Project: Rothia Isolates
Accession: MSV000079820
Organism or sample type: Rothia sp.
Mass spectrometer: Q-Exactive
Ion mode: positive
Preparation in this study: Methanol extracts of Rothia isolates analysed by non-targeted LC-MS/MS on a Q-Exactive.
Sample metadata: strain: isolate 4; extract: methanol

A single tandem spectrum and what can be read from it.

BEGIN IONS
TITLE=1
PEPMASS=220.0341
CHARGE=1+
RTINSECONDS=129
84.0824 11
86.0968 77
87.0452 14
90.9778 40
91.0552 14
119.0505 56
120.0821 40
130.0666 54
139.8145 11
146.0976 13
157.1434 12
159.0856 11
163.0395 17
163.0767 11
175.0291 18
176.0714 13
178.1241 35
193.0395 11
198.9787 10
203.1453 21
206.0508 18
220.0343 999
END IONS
No annotation.
